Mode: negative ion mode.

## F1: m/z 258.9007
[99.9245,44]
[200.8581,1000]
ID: Reads as inorganic or metal-containing ion. This scan alone may not settle the call. Estimated probability 0.78. Observed at 20.6 min. Energy setting: 21.5.

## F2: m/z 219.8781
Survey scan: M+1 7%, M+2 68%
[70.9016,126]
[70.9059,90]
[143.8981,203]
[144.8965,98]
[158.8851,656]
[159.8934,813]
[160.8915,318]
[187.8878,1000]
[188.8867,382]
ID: Reads as inorganic or metal-containing ion. Estimated probability 0.80. Observed at 20.6 min. Energy setting: 21.5.

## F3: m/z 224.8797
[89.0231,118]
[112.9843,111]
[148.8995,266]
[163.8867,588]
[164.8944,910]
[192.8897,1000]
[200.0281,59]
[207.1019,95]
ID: Reads as inorganic or metal-containing ion. Estimated probability 0.80. Observed at 20.6 min. Energy setting: 21.5.

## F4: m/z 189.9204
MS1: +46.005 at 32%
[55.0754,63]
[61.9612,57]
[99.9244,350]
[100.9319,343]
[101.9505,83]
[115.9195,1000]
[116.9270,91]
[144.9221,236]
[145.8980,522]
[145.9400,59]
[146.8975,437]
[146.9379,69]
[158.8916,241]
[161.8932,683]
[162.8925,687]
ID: Reads as inorganic or metal-containing ion. Estimated probability 0.80. Observed at 20.6 min. Energy setting: 21.5.

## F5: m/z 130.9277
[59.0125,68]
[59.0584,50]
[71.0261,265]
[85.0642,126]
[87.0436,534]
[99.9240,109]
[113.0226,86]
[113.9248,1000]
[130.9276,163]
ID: Reads as inorganic or metal-containing ion. Estimated probability 0.80. The spectrum may be mixed. Observed at 20.7 min. Energy setting: 21.5.

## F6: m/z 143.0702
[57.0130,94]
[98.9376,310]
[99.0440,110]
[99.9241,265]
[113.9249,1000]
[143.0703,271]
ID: Reads as inorganic or metal-containing ion. Estimated probability 0.80. The spectrum may be mixed. Observed at 20.7 min. Energy setting: 21.5.

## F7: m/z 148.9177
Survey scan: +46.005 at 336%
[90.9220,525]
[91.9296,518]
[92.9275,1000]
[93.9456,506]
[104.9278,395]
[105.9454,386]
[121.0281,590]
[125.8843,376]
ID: Reads as inorganic or metal-containing ion. Estimated probability 0.80. Observed at 20.7 min. Energy setting: 21.5.

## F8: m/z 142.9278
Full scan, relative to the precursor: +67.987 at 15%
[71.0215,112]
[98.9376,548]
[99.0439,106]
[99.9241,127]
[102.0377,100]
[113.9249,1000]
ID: Reads as inorganic or metal-containing ion. This scan alone may not settle the call. Estimated probability 0.78. Observed at 20.7 min. Energy setting: 21.5.

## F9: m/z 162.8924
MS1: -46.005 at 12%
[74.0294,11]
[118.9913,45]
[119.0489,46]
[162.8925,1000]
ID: Reads as inorganic or metal-containing ion. This scan alone may not settle the call. Estimated probability 0.78. Observed at 20.7 min. Energy setting: 21.5.

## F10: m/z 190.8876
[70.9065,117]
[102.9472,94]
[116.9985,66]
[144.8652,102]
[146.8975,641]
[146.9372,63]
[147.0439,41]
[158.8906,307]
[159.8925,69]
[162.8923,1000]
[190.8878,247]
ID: Reads as inorganic or metal-containing ion. Estimated probability 0.80. Observed at 20.7 min. Energy setting: 21.5.

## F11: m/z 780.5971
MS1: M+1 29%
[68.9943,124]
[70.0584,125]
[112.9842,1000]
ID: Best ion formula, uncertain: C43H83NNaO9-. Another ion of the same compound would help confirm this. Observed at 20.7 min. Energy setting: 21.5.

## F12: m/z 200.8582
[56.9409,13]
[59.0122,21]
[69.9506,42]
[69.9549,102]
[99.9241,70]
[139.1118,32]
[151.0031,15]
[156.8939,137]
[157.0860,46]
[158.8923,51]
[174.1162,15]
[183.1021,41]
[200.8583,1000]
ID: Reads as inorganic or metal-containing ion. Estimated probability 0.80. The spectrum may be mixed. Observed at 20.7 min. Energy setting: 21.5.

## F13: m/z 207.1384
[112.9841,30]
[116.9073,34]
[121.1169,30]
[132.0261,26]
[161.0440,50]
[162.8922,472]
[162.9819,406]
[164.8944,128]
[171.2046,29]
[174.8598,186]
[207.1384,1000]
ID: Reads as inorganic or metal-containing ion. Estimated probability 0.80. The spectrum may be mixed. Observed at 20.7 min. Energy setting: 21.5.

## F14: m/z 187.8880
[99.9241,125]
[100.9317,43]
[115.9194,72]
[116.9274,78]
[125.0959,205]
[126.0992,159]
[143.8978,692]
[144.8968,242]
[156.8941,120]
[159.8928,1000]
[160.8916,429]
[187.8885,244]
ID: Reads as inorganic or metal-containing ion. Estimated probability 0.80. Observed at 20.7 min. Energy setting: 21.5.

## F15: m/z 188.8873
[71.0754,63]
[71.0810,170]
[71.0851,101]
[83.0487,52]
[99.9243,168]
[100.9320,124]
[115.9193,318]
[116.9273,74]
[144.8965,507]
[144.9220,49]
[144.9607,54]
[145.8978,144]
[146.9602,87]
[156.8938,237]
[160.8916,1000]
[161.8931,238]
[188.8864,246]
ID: Reads as inorganic or metal-containing ion. Estimated probability 0.80. The spectrum may be mixed. Observed at 20.7 min. Energy setting: 21.5.

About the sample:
Sample origin: Solanum lycopersicum
Instrument: Thermo Q Exactive Plus Orbitrap
Extract: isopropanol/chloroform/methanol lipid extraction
Material: roots
Method: C30 reversed phase, negative mode
Strain: Moneymaker
Treatment: control (no waterlogging)
Sample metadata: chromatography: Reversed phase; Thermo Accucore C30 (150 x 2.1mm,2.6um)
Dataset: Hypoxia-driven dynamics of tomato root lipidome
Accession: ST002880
